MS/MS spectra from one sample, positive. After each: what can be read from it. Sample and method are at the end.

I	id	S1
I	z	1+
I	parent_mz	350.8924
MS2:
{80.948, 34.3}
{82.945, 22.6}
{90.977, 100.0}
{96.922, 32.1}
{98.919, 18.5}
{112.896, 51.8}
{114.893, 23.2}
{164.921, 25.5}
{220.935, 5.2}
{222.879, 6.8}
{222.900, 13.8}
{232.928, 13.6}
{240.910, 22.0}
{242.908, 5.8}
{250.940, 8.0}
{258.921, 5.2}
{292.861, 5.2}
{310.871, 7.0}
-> Reads as inorganic or metal-containing ion. Estimated probability 0.65. Retention time: 113 s.

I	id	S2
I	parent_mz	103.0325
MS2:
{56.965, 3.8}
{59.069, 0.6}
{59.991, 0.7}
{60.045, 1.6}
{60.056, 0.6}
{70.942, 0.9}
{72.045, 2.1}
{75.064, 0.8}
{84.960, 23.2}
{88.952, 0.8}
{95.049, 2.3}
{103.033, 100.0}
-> Best ion formula, uncertain: C3H7N2S+. Retention time: 127 s.

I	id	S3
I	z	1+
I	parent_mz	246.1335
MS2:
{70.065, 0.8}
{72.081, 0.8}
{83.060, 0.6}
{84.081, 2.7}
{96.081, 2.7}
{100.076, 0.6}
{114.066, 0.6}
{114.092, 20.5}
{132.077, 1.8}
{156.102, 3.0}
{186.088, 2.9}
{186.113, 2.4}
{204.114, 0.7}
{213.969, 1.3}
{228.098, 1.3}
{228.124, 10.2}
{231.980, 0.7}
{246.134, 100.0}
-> Best ion formula, uncertain: C11H20NO5+. The call may need more than this one scan. Estimated probability 0.77. Retention time: 130 s.
Fragment ions: 246.134: C11H20NO5+ (precursor); 228.124: C11H18NO4+ (loss of H2O); 186.113: C9H16NO3+ (loss of C2H4O2); 156.102: C8H14NO2+ (loss of C3H6O3); 114.092: C6H12NO+; 96.081: C6H10N+; 84.081: C5H10N+; 72.081: C4H10N+

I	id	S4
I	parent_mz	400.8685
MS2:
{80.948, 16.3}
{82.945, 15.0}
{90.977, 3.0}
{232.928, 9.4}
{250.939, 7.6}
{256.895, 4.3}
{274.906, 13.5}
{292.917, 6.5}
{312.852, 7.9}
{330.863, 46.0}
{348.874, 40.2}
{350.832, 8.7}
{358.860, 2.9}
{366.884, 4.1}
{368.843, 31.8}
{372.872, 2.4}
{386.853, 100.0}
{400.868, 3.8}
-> Reads as inorganic or metal-containing ion. Estimated probability 0.65. Retention time: 110 s.

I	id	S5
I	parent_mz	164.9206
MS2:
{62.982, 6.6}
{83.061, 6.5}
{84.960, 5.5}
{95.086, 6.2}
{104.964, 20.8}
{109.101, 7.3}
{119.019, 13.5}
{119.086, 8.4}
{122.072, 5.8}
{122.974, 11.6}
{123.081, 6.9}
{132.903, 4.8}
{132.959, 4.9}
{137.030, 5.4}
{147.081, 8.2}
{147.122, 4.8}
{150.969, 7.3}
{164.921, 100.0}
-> Formula: undetermined. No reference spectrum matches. Retention time: 117 s.

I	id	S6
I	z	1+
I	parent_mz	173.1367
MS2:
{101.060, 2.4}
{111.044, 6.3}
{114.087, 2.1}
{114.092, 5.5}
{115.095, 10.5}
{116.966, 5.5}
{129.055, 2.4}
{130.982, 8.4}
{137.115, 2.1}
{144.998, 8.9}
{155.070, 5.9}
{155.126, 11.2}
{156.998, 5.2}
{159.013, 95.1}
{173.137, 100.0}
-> Losses from the precursor: H2O to 155.126. Formula: undetermined. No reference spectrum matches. Retention time: 136 s.

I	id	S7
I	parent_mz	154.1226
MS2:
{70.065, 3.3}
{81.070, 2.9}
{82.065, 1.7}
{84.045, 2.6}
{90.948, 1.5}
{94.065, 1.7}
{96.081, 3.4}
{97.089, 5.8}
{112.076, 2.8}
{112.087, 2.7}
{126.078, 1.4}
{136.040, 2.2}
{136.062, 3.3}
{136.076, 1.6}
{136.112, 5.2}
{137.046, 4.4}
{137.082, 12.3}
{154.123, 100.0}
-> Ion formula C9H16NO+; adduct and structure open. Retention time: 134 s.

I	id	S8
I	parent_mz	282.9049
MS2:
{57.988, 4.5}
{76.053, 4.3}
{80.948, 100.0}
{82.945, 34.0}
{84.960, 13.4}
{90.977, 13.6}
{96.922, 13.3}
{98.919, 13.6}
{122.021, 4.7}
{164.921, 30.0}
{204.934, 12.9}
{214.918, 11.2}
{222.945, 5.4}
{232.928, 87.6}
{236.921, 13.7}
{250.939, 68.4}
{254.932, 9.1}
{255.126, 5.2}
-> Reads as inorganic or metal-containing ion. Estimated probability 0.80. Retention time: 112 s.

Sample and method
MS platform: Q Exactive HF
Sample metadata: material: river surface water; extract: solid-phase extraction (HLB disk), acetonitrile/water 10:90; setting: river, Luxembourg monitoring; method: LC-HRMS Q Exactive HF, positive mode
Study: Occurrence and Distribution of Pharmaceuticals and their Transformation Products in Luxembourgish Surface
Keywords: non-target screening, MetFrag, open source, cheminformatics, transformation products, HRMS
